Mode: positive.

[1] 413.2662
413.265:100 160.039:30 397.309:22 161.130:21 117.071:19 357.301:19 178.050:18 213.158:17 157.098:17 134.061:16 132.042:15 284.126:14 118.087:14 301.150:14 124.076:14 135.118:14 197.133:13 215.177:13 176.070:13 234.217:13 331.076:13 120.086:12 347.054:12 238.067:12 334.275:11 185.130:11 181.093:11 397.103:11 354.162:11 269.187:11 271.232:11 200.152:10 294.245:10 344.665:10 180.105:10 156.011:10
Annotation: Best ion formula, uncertain: C24H38NaO4+. This scan alone may not settle the call. Much of the strong signal is not assigned to this ion. RT = 451 s

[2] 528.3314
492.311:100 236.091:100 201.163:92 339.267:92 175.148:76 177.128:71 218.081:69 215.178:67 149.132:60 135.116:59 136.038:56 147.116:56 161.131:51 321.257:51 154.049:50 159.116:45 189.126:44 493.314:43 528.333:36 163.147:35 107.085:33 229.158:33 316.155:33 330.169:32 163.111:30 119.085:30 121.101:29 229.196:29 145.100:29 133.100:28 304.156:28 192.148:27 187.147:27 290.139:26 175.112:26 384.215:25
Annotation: Tentatively CC(CCC(=O)Nc1ccc(O)c(C(=O)O)c1)C1CCC2C3C(O)CC4CC(O)CCC4(C)C3CCC12C or a related isomer (C31H45NO6, [M+H]+). Class: Steroids and steroid derivatives. RT = 455 s.
Peaks:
107.085 C8H11+
119.085 C9H11+
121.101 C9H13+
133.100 C10H13+
135.116 C10H15+
136.038 C7H6NO2+
145.100 C11H13+
147.116 C11H15+
149.132 C11H17+
154.049 C7H8NO3+
159.116 C12H15+
161.131 C12H17+
163.111 C11H15O+
163.147 C12H19+
175.112 C12H15O+
175.148 C13H19+
177.128 C12H17O+
187.147 C14H19+
189.126 C13H17O+
201.163 C15H21+
215.178 C16H23+
218.081 C12H12NO3+
229.158 C16H21O+
236.091 C12H14NO4+
290.139 C16H20NO4+
321.257 C24H33+
330.169 C19H24NO4+ (loss of C12H22O2)
339.267 C24H35O+ (loss of C7H11NO5)
384.215 C23H30NO4+ (loss of C8H16O2)
492.311 C31H42NO4+ (loss of 2 H2O)
528.333 precursor
Structure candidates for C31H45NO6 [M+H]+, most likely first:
CC(CCC(=O)Nc1ccc(O)c(C(=O)O)c1)C1CCC2C3C(O)CC4CC(O)CCC4(C)C3CCC12C 0.27
none of these 0.73

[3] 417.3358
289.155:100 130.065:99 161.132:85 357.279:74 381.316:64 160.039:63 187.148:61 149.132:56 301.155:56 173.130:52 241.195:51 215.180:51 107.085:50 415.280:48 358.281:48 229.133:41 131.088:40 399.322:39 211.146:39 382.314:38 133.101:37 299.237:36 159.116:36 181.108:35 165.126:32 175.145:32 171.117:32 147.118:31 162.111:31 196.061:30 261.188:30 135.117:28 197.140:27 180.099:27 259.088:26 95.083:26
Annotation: The ion is C27H45O3+. Much of the strong signal is not assigned to this ion. RT = 459 s

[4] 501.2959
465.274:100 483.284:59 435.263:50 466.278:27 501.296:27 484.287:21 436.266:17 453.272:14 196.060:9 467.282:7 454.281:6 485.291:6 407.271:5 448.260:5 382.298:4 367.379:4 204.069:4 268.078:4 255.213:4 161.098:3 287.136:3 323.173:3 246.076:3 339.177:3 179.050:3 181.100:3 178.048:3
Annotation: Losses from the precursor: H2O to 483.284, 2 H2O to 465.274. No formula scored well. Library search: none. RT = 460 s

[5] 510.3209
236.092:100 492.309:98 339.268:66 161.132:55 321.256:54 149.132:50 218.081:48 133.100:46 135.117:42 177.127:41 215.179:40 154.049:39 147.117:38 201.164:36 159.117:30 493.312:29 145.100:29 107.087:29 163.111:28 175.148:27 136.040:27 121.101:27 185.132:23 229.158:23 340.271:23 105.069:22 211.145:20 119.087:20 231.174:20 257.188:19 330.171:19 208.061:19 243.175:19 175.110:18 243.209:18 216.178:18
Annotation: Best ion formula, uncertain: C31H44NO5+. RT = 462 s.
Peaks:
105.069 C8H9+
121.101 C9H13+
133.100 C10H13+
135.117 C10H15+
145.100 C11H13+
147.117 C11H15+
149.132 C11H17+
154.049 C7H8NO3+
159.117 C12H15+
161.132 C12H17+
163.111 C11H15O+
175.110 C12H15O+
175.148 C13H19+
177.127 C12H17O+
185.132 C14H17+
201.164 C15H21+
215.179 C16H23+
218.081 C12H12NO3+
229.158 C16H21O+
231.174 C16H23O+
236.092 C12H14NO4+
243.175 C17H23O+
243.209 C18H27+
257.188 C18H25O+
321.256 C24H33+ (loss of C7H11NO5)
330.171 C19H24NO4+ (loss of C12H20O)
339.268 C24H35O+ (loss of C7H9NO4)
492.309 C31H42NO4+ (loss of H2O)

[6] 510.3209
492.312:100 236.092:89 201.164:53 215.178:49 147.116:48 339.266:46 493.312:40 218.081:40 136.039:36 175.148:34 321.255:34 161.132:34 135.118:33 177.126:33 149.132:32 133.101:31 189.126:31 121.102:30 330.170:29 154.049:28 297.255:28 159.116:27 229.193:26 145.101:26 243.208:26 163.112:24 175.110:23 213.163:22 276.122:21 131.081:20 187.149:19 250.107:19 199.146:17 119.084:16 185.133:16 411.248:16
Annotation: Best ion formula, uncertain: C31H44NO5+. RT = 463 s.
Peaks:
119.084 C9H11+
121.102 C9H13+
133.101 C10H13+
136.039 C7H6NO2+
145.101 C11H13+
147.116 C11H15+
149.132 C11H17+
154.049 C7H8NO3+
159.116 C12H15+
161.132 C12H17+
175.110 C12H15O+
175.148 C13H19+
177.126 C12H17O+
185.133 C14H17+
189.126 C13H17O+
199.146 C15H19+
213.163 C16H21+
215.178 C16H23+
218.081 C12H12NO3+
229.193 C17H25+
236.092 C12H14NO4+
243.208 C18H27+
250.107 C13H16NO4+
276.122 C15H18NO4+
297.255 C22H33+
321.255 C24H33+ (loss of C7H11NO5)
330.170 C19H24NO4+ (loss of C12H20O)
339.266 C24H35O+ (loss of C7H9NO4)
492.312 C31H42NO4+ (loss of H2O)
Structure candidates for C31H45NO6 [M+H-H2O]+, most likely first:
CC(CCC(=O)Nc1ccc(O)c(C(=O)O)c1)C1CCC2C3CCC4CC(O)CCC4(C)C3CC(O)C12C (in silico) 0.20
none of these 0.80

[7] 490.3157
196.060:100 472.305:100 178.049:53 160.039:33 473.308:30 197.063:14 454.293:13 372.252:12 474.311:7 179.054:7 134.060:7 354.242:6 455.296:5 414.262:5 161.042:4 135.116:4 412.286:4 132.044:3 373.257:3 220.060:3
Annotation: Best ion formula, uncertain: C28H44NO6+. This ion alone may not settle the call. RT = 465 s.
Peaks:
134.060 C8H8NO+
160.039 C9H6NO2+
178.049 C9H8NO3+
196.060 C9H10NO4+
354.242 C23H32NO2+ (loss of C5H12O4)
372.252 C23H34NO3+ (loss of C5H10O3)
414.262 C25H36NO4+ (loss of C3H8O2)
454.293 C28H40NO4+ (loss of 2 H2O)
472.305 C28H42NO5+ (loss of H2O)

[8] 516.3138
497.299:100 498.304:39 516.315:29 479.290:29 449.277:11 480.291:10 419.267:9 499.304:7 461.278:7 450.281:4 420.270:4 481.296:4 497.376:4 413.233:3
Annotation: Tentative formulas, best first: C26H46NO9+ (score 0.80, explains 74%). If right, neutral C26H45NO9, [M+H]+. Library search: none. RT = 466 s

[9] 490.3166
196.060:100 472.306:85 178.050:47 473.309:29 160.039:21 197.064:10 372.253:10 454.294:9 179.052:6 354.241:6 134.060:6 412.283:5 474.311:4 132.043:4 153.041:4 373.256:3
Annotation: Losses from the precursor: H2O to 472.306. Tentative formulas, best first: C28H44NO6+ (score 0.90, explains 86%). If C28H44NO6+: main product ions: 472.306 C28H42NO5+, 454.294 C28H40NO4+, 412.283 C26H38NO3+, 372.253 C23H34NO3+, 354.241 C23H32NO2+, 196.060 C9H10NO4+, 178.050 C9H8NO3+, 160.039 C9H6NO2+, 134.060 C8H8NO+, 132.043 C8H6NO+. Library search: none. RT = 466 s

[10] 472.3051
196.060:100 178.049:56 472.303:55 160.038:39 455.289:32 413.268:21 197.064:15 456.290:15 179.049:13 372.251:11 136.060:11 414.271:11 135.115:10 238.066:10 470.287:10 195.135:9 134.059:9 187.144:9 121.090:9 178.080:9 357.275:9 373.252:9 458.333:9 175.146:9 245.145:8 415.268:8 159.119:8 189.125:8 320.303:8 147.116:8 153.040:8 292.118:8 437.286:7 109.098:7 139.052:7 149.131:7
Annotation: Best ion formula, uncertain: C28H42NO5+. RT = 467 s.
Peaks:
134.059 C8H8NO+
136.060 C4H10NO4+
147.116 C11H15+
160.038 C9H6NO2+
175.146 C13H19+
178.049 C9H8NO3+
179.049 C13H7O+
196.060 C9H10NO4+
292.118 C15H18NO5+ (loss of C13H24)
357.275 C24H37O2+ (loss of C4H5NO3)
372.251 C23H34NO3+ (loss of C5H8O2)
373.252 C27H33O+ (loss of CH9NO4)
413.268 C26H37O4+ (loss of C2H5NO)
472.303 precursor

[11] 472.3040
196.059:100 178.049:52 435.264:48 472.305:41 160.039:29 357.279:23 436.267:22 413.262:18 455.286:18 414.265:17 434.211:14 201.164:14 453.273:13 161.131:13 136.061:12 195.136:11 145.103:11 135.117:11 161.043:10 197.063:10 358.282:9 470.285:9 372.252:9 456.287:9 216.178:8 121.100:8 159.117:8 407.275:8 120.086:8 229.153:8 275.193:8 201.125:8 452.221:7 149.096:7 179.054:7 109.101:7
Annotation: Best ion formula, uncertain: C28H42NO5+. RT = 471 s.
Peaks:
109.101 C8H13+
121.100 C9H13+
135.117 C10H15+
149.096 C10H13O+
160.039 C9H6NO2+
161.131 C12H17+
178.049 C9H8NO3+
196.059 C9H10NO4+
201.125 C14H17O+
201.164 C15H21+
357.279 C24H37O2+ (loss of C4H5NO3)
372.252 C23H34NO3+ (loss of C5H8O2)
407.275 C24H39O5+ (loss of C4H3N)
472.305 precursor
Structure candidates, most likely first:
Chisocheton compound F, CC(=O)OC1CC2C(C)(C)C(=O)C=CC2(C)C2CCC3(C)C(=CCC3C3COC(=O)C3)C12C as [M+NH4]+ 0.13
CC(=O)OC1C2C(C)(C)C(=O)CCC2(C)C2CCC3(C)C(=CCC3c3ccoc3)C2(C)C1O as [M+NH4]+ 0.09
CCCCCCCCCCC(C)OC(=O)C1=C(C)NC(C)=C(C(=O)O)C1c1ccccc1OC as [M+H]+ 0.03
none of these 0.75

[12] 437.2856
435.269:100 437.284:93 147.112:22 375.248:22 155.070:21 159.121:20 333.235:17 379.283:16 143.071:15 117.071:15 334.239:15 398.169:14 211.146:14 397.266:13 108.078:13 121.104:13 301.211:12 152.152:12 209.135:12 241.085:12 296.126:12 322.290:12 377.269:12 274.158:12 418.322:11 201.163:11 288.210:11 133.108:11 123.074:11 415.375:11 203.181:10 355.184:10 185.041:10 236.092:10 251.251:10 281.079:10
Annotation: By mass alone: 155.070 C8H11O3+, 147.112 C6H15N2O2+. No formula scored well. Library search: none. RT = 474 s

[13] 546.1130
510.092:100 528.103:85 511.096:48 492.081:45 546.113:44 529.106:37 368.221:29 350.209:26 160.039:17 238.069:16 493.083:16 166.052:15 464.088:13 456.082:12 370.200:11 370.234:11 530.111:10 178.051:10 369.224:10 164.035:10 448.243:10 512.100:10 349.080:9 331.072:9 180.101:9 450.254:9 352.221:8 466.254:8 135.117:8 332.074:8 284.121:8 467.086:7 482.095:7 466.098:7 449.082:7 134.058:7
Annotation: Likely formula C27H19N3O10 ([M+H]+, ion C27H20N3O10+). RT = 475 s.
Peaks:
160.039 C9H6NO2+
166.052 C11H6N2+•
238.069 C11H12NO5+
332.074 C16H14NO7+
349.080 C19H13N2O5+ (loss of C8H7NO5)
449.082 C24H17O9+ (loss of C3H3N3O)
456.082 C24H14N3O7+ (loss of C3H6O3)
464.088 C26H14N3O6+ (loss of CH6O4)
467.086 C26H15N2O7+ (loss of CH5NO3)
482.095 C26H16N3O7+ (loss of CH2O2 + H2O)
492.081 C27H14N3O7+ (loss of 3 H2O)
510.092 C27H16N3O8+ (loss of 2 H2O)
528.103 C27H18N3O9+ (loss of H2O)
546.113 precursor
Structure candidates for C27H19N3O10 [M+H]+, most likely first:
O=C(O)c1cc(N=C2C=C(Nc3ccc(O)c(C(=O)O)c3)C(=Nc3ccc(O)c(C(=O)O)c3)C=C2O)ccc1O 0.13
none of these 0.87

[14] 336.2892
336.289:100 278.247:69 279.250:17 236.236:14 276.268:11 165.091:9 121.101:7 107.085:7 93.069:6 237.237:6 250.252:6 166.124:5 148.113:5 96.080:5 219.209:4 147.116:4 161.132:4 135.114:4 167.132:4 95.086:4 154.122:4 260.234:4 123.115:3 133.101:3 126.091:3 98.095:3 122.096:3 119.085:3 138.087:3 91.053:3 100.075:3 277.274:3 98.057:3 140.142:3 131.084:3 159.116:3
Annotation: Best ion formula, uncertain: C21H38NO2+. This scan alone may not settle the call. RT = 476 s.
Peaks:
91.053 C7H7+
93.069 C7H9+
96.080 C6H10N+
98.095 C6H12N+
107.085 C8H11+
119.085 C9H11+
121.101 C9H13+
122.096 C8H12N+
123.115 C9H15+
126.091 C7H12NO+
133.101 C10H13+
147.116 C11H15+ (loss of C10H23NO2)
154.122 C9H16NO+ (loss of C12H22O)
161.132 C12H17+ (loss of C9H21NO2)
165.091 C10H13O2+ (loss of C11H25N)
219.209 C16H27+ (loss of C5H11NO2)
236.236 C16H30N+ (loss of C5H8O2)
250.252 C17H32N+ (loss of C4H6O2)
276.268 C19H34N+ (loss of C2H4O2)
278.247 C18H32NO+ (loss of C3H6O)
336.289 precursor

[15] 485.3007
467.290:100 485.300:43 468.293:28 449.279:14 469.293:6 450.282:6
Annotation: Losses from the precursor: H2O to 467.290, 2 H2O to 449.279. No formula scored well. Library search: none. RT = 477 s

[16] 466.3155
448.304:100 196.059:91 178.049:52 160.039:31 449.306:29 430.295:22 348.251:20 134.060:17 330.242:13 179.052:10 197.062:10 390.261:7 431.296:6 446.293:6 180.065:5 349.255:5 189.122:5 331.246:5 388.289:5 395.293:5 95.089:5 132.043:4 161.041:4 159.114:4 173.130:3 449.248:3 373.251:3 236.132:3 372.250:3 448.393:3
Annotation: Likely formula C26H43NO6 ([M+H]+, ion C26H44NO6+). RT = 478 s.
Peaks:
132.043 C8H6NO+
134.060 C8H8NO+
160.039 C9H6NO2+
178.049 C9H8NO3+
180.065 C9H10NO3+
196.059 C9H10NO4+
330.242 C21H32NO2+ (loss of C5H12O4)
348.251 C21H34NO3+ (loss of C5H10O3)
390.261 C23H36NO4+ (loss of C3H8O2)
430.295 C26H40NO4+ (loss of 2 H2O)
448.304 C26H42NO5+ (loss of H2O)

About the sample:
Listed for the study as a whole: Homo sapiens, Rattus norvegicus
Acquired on: maXis
Preparation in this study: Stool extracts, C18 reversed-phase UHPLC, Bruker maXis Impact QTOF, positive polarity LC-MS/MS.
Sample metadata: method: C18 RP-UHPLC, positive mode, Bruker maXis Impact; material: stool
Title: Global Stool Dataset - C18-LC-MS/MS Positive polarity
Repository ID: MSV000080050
